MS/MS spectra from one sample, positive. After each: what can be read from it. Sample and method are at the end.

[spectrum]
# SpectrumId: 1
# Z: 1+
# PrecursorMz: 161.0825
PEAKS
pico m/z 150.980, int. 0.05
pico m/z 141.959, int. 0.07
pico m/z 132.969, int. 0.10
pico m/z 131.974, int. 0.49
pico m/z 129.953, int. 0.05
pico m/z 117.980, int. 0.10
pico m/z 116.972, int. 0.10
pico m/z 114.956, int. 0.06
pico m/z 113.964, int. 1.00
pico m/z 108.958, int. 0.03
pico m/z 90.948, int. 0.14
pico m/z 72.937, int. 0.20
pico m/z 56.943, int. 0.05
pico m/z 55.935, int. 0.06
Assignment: Likely inorganic or metal-containing ion. Estimated probability 0.80. RT = 2 s

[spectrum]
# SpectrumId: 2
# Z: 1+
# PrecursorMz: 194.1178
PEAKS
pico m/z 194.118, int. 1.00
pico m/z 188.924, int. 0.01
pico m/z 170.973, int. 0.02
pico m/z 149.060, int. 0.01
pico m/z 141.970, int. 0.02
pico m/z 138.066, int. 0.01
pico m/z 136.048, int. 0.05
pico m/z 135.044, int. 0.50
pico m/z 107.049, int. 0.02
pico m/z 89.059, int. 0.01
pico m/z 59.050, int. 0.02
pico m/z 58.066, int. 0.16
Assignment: Tentatively (4-carboxyphenyl)methyl-trimethylazanium, C[N+](C)(C)Cc1ccc(C(=O)O)cc1 or a related isomer (C11H16NO2, [M]+). Estimated probability 0.52. RT = 3 s.
Peak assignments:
  m/z 194.118 C11H16NO2+ precursor
  m/z 135.044 C8H7O2+ (C3H9N lost)
  m/z 59.050 C3H7O+ (C8H9NO lost)
  m/z 58.066 C3H8N+ (C8H8O2 lost)
Ranked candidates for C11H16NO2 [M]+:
  (4-carboxyphenyl)methyl-trimethylazanium, C[N+](C)(C)Cc1ccc(C(=O)O)cc1: 0.39
  (3-carboxyphenyl)methyl-trimethylazanium, C[N+](C)(C)Cc1cccc(C(=O)O)c1: 0.06
  other: 0.55

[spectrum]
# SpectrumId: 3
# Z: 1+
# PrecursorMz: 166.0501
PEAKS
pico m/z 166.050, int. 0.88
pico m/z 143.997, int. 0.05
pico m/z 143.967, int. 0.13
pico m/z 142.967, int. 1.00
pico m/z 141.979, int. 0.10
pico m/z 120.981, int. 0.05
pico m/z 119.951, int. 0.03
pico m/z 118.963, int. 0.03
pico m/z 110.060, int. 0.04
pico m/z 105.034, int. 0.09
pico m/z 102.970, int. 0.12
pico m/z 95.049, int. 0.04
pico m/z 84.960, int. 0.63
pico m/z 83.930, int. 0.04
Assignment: Ion formula probably C8H8NO3+. A better scan would help confirm this. Much of the strong signal is not assigned to this ion. RT = 4 s

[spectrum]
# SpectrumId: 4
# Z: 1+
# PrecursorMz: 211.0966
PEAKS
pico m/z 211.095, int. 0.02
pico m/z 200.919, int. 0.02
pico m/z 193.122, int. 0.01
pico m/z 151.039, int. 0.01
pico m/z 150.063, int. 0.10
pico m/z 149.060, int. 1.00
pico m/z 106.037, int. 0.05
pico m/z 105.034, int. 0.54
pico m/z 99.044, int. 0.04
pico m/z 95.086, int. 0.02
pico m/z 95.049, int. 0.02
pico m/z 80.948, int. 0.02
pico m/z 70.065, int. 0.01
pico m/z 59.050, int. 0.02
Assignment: Tentatively 2-(2-Hydroxyethoxy)ethyl benzoate, O=C(OCCOCCO)c1ccccc1 or a related isomer (C11H14O4, [M+H]+). Class: Benzene and substituted derivatives. Estimated probability 0.52. RT = 4 s.
Peak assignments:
  m/z 211.095 C11H15O4+ precursor
  m/z 149.060 C9H9O2+ (C2H6O2 lost)
  m/z 105.034 C7H5O+ (C4H10O3 lost)
Ranked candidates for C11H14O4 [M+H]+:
  2-(2-Hydroxyethoxy)ethyl benzoate, O=C(OCCOCCO)c1ccccc1: 0.44
  other: 0.56

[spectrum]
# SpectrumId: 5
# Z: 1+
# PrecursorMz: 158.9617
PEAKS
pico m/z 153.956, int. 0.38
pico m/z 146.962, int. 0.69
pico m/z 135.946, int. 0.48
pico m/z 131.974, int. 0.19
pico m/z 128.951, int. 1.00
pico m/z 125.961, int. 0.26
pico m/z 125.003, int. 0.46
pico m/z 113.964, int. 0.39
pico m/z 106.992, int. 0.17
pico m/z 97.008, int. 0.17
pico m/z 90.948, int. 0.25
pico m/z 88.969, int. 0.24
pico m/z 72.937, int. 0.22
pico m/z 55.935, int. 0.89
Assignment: Likely inorganic or metal-containing ion. Estimated probability 0.80. RT = 4 s

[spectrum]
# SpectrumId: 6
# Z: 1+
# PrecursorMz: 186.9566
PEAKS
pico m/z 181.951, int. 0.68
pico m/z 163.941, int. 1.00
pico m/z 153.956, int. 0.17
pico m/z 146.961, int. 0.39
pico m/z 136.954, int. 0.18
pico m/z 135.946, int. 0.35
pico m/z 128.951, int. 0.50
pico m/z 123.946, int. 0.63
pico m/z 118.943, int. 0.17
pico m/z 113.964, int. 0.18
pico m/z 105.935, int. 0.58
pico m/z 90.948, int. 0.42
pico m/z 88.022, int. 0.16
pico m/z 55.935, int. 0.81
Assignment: Likely inorganic or metal-containing ion. Estimated probability 0.80. RT = 5 s

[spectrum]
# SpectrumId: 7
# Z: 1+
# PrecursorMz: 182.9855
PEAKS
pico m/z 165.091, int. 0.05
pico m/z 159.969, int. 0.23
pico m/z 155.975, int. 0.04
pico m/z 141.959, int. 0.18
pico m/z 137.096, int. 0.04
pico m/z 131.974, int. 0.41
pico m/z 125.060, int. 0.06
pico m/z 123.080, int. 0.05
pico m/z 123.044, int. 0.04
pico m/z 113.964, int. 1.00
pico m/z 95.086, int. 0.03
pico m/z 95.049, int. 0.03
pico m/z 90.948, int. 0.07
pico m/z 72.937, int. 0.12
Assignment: Likely inorganic or metal-containing ion. Estimated probability 0.80. RT = 5 s

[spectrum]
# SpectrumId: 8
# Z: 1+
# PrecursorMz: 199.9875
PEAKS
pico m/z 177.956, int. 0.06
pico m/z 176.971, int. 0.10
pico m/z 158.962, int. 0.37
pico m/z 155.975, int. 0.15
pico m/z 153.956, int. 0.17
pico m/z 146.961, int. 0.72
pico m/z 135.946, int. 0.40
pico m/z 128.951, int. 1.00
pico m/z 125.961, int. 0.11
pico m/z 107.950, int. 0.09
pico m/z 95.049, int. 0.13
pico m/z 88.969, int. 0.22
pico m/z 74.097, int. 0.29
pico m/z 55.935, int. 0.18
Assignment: Likely inorganic or metal-containing ion. Estimated probability 0.80. RT = 6 s

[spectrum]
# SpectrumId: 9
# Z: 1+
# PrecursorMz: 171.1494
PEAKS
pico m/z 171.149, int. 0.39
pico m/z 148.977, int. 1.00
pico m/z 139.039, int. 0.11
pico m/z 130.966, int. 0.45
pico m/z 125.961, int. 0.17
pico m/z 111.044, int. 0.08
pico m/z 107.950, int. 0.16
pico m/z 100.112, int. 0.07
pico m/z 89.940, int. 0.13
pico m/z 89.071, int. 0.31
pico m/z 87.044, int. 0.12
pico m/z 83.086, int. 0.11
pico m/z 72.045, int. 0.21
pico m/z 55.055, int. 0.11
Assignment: Ion formula probably C9H19N2O+. Much of the strong signal is not assigned to this ion. RT = 6 s

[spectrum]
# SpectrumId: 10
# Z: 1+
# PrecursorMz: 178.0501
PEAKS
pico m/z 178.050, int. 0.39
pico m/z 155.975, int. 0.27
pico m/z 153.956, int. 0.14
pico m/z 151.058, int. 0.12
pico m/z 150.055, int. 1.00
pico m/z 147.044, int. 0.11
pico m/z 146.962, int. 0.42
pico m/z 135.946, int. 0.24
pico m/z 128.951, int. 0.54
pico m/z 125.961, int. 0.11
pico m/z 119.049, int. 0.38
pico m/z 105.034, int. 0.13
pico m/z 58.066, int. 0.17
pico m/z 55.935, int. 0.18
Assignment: Ion formula probably C9H8NO3+. RT = 6 s

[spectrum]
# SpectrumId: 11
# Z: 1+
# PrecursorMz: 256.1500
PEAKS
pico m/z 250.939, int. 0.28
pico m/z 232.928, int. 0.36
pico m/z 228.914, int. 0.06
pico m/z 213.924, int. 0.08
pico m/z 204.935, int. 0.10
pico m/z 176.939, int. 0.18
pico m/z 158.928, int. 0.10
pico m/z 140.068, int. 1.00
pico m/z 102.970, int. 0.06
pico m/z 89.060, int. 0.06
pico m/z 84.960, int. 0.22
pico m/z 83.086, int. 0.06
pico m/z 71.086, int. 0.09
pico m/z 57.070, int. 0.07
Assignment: Fragments with one fitting formula: 89.060 C4H9O2+, 83.086 C6H11+, 71.086 C5H11+, 57.070 C4H9+. No confident formula. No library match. RT = 7 s

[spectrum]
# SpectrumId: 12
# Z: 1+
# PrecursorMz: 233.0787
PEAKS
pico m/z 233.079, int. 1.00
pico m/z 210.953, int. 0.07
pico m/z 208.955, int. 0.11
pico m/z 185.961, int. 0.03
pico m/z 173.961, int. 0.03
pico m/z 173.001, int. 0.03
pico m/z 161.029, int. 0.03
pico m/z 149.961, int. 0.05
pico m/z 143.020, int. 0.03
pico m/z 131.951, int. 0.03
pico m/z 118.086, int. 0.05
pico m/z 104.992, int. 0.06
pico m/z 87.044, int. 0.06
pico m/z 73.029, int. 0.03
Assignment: Ion formula probably C11H14NaO4+. A better scan would help confirm this. RT = 14 s

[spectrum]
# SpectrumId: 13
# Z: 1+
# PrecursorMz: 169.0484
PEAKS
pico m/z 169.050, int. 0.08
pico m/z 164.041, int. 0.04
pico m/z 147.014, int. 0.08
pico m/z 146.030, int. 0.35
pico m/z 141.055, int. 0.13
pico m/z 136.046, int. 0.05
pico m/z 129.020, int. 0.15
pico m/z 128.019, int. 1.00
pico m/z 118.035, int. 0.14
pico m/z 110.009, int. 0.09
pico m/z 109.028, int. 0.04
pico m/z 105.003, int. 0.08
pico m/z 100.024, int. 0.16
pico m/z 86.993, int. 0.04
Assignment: Ion formula probably C8H9O4+. A better scan would help confirm this. Much of the strong signal is not assigned to this ion. RT = 14 s

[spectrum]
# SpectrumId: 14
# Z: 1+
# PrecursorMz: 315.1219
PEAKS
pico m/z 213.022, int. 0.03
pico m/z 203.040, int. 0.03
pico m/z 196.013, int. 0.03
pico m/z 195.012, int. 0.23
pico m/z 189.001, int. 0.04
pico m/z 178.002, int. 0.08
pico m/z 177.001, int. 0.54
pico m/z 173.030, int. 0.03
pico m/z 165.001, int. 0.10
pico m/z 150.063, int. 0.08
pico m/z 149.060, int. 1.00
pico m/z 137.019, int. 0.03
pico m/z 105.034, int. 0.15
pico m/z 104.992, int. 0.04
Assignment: [M+H]+ of C18H18O5, probably Diethylene glycol dibenzoate, O=C(OCCOCCOC(=O)c1ccccc1)c1ccccc1. A better scan would help confirm this. Estimated probability 0.72. RT = 14 s.
Peak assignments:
  m/z 149.060 C9H9O2+ (C9H10O3 lost)
  m/z 105.034 C7H5O+ benzoyl
Ranked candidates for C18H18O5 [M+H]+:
  Diethylene glycol dibenzoate, O=C(OCCOCCOC(=O)c1ccccc1)c1ccccc1: 0.72
  other: 0.28

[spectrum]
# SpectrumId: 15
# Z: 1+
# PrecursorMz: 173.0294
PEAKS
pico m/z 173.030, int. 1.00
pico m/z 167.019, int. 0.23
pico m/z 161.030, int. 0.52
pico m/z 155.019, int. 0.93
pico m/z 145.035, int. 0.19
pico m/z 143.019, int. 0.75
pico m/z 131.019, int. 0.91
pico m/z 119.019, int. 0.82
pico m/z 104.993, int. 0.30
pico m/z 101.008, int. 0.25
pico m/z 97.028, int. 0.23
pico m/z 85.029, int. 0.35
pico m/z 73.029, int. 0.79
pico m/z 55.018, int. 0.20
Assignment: Losses from the precursor: H2O to 155.019, CO to 145.035, CH2O to 143.019, C2H2O to 131.019. No confident formula. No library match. RT = 14 s

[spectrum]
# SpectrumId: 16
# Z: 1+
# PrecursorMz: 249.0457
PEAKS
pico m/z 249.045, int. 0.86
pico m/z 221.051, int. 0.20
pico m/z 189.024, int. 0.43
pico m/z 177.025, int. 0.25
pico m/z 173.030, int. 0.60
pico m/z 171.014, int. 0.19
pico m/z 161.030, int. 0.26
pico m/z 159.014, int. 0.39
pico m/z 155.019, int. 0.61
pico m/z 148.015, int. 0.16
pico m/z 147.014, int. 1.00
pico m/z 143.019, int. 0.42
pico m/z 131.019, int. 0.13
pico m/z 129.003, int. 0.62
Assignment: Losses from the precursor: CO to 221.051, C2H4O2 to 189.024. Formula candidates: C6H9N4O7+ 0.16. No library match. RT = 15 s

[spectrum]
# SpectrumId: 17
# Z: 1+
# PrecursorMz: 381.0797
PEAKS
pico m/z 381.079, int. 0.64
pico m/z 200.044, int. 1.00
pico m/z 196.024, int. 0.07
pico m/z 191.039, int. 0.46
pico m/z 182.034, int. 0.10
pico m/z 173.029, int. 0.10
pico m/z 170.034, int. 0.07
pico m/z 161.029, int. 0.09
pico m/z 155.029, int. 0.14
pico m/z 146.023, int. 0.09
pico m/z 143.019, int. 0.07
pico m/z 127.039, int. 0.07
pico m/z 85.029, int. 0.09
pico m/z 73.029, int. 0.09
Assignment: Ion formula probably C15H18NaO10+. A better scan would help confirm this. Estimated probability 0.78. RT = 16 s.
Peak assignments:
  m/z 381.079 C15H18NaO10+ precursor
  m/z 200.044 C10H9NaO3+•
  m/z 182.034 C10H7NaO2+•
  m/z 173.029 C3H9O8+
  m/z 143.019 C2H7O7+
  m/z 127.039 C6H7O3+
  m/z 85.029 C4H5O2+
  m/z 73.029 C3H5O2+

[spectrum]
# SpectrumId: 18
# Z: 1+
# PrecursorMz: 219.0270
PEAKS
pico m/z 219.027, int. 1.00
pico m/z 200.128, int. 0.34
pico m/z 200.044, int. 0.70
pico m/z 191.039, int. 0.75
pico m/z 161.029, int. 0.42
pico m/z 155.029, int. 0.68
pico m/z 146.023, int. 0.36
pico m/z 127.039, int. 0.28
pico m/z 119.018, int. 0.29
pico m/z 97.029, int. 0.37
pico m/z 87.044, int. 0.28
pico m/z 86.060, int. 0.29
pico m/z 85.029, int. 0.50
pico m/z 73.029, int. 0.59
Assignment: Ion formula probably C6H12KO6+. A better scan would help confirm this. Much of the strong signal is not assigned to this ion. RT = 16 s

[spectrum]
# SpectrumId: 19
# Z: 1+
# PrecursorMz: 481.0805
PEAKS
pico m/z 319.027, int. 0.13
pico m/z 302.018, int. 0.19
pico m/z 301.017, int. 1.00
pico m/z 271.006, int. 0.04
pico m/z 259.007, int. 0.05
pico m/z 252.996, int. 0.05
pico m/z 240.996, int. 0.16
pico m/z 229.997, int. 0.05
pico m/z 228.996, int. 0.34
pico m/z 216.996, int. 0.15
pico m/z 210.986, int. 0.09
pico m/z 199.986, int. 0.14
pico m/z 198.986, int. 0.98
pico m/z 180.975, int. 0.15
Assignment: Losses from the precursor: C6H10O5 to 319.027, C6H12O6 to 301.017. No confident formula. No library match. RT = 17 s

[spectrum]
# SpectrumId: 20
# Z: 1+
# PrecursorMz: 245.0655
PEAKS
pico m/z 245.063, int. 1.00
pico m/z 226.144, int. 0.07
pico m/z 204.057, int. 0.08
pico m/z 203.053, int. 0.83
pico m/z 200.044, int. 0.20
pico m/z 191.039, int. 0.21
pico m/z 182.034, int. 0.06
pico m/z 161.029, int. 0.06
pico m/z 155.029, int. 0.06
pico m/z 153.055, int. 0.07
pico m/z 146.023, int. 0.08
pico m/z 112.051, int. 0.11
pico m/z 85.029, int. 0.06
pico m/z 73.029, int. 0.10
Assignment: Losses from the precursor: CH3NO to 200.044. Fragments with one fitting formula: 85.029 C4H5O2+, 73.029 C3H5O2+. No confident formula. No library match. RT = 17 s

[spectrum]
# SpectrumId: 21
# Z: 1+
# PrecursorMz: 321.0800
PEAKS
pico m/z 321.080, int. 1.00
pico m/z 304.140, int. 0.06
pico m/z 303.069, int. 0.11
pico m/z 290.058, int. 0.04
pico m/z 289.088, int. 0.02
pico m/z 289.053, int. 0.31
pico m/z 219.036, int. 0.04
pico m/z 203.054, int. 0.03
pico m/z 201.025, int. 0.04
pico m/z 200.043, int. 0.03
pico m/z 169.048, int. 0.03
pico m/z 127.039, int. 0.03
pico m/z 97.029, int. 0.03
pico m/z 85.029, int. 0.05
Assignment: Likely formula C10H18O10 ([M+Na]+, ion C10H18NaO10+). Estimated probability 0.77. RT = 18 s.
Peak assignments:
  m/z 321.080 C10H18NaO10+ precursor
  m/z 303.069 C10H16NaO9+ (H2O lost)
  m/z 289.053 C9H14NaO9+ (CH4O lost)
  m/z 219.036 C4H11O10+ (C6H7Na lost)
  m/z 203.054 C8H11O6+ (C2H7NaO4 lost)
  m/z 201.025 C4H9O9+ (C6H9NaO lost)
  m/z 169.048 C6H10NaO4+ (C4H8O6 lost)
  m/z 127.039 C6H7O3+ (C4H11NaO7 lost)
  m/z 97.029 C5H5O2+
  m/z 85.029 C4H5O2+
Ranked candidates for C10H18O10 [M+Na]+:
  COC1(C(=O)O)OC(C(O)C(O)CO)C(O)C(O)C1O (in silico): 0.10
  other: 0.90

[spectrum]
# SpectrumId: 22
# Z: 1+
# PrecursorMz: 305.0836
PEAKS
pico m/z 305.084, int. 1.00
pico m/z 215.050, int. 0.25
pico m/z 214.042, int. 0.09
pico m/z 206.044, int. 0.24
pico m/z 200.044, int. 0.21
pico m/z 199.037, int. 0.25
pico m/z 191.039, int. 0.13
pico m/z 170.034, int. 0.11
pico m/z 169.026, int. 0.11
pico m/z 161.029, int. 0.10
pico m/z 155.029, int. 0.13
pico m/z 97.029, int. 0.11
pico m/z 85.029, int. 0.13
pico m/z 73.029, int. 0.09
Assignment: Ion formula probably C10H18NaO9+. A better scan would help confirm this. RT = 18 s

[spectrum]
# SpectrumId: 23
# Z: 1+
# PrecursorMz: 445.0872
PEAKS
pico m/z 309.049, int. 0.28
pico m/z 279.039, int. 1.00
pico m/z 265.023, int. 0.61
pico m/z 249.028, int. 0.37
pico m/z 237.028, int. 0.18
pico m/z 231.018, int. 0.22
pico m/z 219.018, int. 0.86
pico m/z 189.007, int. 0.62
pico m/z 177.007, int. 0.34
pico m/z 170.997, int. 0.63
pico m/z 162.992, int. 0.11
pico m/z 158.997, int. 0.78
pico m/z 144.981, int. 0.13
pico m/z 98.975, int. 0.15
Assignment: Losses from the precursor: C6H12O6 to 265.023. Formula candidates: C11H27O14P2+ 0.12. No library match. RT = 19 s

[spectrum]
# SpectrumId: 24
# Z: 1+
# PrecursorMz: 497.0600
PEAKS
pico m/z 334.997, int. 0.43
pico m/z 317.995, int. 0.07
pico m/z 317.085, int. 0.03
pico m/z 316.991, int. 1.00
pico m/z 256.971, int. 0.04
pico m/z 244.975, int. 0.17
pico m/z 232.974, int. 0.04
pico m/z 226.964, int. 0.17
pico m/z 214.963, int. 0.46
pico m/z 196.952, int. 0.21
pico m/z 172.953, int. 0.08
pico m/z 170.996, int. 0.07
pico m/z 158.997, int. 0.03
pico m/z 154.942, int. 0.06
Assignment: Likely inorganic or metal-containing ion. Estimated probability 0.80. RT = 19 s

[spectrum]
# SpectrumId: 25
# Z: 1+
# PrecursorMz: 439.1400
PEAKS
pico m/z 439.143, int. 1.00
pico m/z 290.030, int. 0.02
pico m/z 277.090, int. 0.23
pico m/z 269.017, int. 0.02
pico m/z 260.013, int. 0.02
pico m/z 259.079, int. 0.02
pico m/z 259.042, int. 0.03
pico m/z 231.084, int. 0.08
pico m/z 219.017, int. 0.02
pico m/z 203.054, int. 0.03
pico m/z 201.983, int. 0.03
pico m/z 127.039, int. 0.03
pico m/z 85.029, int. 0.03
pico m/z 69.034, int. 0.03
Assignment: Likely formula C15H28O13 ([M+Na]+, ion C15H28NaO13+). A better scan would help confirm this. Estimated probability 0.71. RT = 19 s.
Peak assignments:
  m/z 439.143 C15H28NaO13+ precursor
  m/z 277.090 C9H18NaO8+ (C6H10O5 lost)
  m/z 259.079 C9H16NaO7+ (C6H12O6 lost)
  m/z 259.042 C8H12NaO8+ (C7H16O5 lost)
  m/z 231.084 C8H16NaO6+
  m/z 203.054 C6H12NaO6+
  m/z 127.039 C6H7O3+
  m/z 85.029 C4H5O2+
  m/z 69.034 C4H5O+

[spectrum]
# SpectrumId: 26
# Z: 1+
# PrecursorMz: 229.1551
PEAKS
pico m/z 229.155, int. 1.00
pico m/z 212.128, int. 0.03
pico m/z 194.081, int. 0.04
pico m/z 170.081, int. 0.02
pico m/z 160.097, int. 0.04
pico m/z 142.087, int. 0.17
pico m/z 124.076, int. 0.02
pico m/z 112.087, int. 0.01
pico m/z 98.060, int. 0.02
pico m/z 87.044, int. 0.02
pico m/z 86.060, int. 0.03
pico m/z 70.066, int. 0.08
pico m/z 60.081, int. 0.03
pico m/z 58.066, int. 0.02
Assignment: [M]+ of C11H21N2O3, probably Tmap, CC(C(=O)N1CCCC1C(=O)[O-])[N+](C)(C)C. Estimated probability 0.77. RT = 20 s.
Peak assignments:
  m/z 229.155 C11H21N2O3+ precursor
  m/z 212.128 C11H18NO3+ (NH3 lost)
  m/z 170.081 C8H12NO3+ (C3H9N lost)
  m/z 160.097 C7H14NO3+ (C4H7N lost)
  m/z 142.087 C7H12NO2+ (C4H9NO lost)
  m/z 124.076 C7H10NO+ (C4H11NO2 lost)
  m/z 98.060 C5H8NO+ (C6H13NO2 lost)
  m/z 87.044 C4H7O2+ (C7H14N2O lost)
  m/z 86.060 C4H8NO+ (C7H13NO2 lost)
  m/z 70.066 C4H8N+ pyrrolinium (proline/pyrrolidine immonium)
  m/z 60.081 C3H10N+ protonated trimethylamine
  m/z 58.066 C3H8N+ (C8H13NO3 lost)
Ranked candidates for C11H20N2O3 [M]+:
  Tmap, CC(C(=O)N1CCCC1C(=O)[O-])[N+](C)(C)C: 0.77
  other: 0.23

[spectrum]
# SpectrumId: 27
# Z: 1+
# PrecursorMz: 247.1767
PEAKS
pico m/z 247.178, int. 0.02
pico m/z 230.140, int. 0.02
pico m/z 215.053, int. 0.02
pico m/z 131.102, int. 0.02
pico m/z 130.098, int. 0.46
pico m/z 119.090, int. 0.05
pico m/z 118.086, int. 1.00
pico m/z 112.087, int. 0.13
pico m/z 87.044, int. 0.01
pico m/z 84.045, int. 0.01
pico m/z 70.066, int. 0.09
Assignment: Fragments with one fitting formula: 118.086 C5H12NO2+, 70.066 C4H8N+. Formula candidates: C10H23N4O3+ 0.45. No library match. RT = 20 s

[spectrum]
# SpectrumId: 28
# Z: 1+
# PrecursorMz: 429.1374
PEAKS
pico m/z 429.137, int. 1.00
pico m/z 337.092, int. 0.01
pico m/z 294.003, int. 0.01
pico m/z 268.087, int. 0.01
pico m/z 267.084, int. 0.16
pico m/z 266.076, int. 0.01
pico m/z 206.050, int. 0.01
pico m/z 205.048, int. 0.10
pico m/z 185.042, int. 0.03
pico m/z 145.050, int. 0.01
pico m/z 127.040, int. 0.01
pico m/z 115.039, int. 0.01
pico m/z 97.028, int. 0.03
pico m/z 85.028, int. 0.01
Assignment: Tentatively COc1cc(C(O)C(O)CO)cc(OC)c1OC1OC(CO)C(O)C(O)C1O or a related isomer (C17H26O11, [M+Na]+). Class: Organooxygen compounds. Estimated probability 0.69. RT = 20 s.
Peak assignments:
  m/z 429.137 C17H26NaO11+ precursor
  m/z 337.092 C16H17O8+ (CH9NaO3 lost)
  m/z 267.084 C11H16NaO6+ (C6H10O5 lost)
  m/z 205.048 C9H10NaO4+
  m/z 185.042 C6H10NaO5+
  m/z 127.040 C6H7O3+
  m/z 115.039 C5H7O3+
  m/z 97.028 C5H5O2+
  m/z 85.028 C4H5O2+
Ranked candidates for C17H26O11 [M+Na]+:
  COc1cc(C(O)C(O)CO)cc(OC)c1OC1OC(CO)C(O)C(O)C1O: 0.69
  other: 0.31

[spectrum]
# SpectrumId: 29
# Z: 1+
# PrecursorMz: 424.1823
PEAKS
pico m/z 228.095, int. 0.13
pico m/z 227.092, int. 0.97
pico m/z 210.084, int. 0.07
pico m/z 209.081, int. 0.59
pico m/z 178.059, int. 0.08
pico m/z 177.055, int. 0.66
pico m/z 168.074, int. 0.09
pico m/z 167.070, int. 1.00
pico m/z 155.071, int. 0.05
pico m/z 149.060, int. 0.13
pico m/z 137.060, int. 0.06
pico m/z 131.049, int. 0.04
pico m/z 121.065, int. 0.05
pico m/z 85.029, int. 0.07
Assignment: Tentatively COc1cc(C(O)C(CO)OC2OC(CO)C(O)C(O)C2O)cc(OC)c1O or a related isomer (C17H26O11, [M+NH4]+). Estimated probability 0.51. RT = 21 s.
Peak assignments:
  m/z 227.092 C11H15O5+ (C6H15NO6 lost)
  m/z 209.081 C11H13O4+
  m/z 177.055 C10H9O3+
  m/z 167.070 C9H11O3+
  m/z 155.071 C8H11O3+
  m/z 149.060 C9H9O2+
  m/z 137.060 C8H9O2+
  m/z 121.065 C8H9O+
  m/z 85.029 C4H5O2+
Ranked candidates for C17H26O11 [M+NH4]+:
  COc1cc(C(O)C(O)CO)cc(OC)c1OC1OC(CO)C(O)C(O)C1O: 0.15
  COc1cc(C(O)C(CO)OC2OC(CO)C(O)C(O)C2O)cc(OC)c1O: 0.13
  COc1cc(C(OC2OC(CO)C(O)C(O)C2O)C(O)CO)cc(OC)c1O: 0.12
  COc1cc(C(O)C(O)COC2OC(CO)C(O)C(O)C2O)cc(OC)c1O: 0.03
  other: 0.57

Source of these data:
Sample origin: Homo sapiens
MS platform: Q Exactive
Material: arm skin swab
Method: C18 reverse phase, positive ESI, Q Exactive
Extract: ethanol-water (9:1)
Time: day 2
Accession: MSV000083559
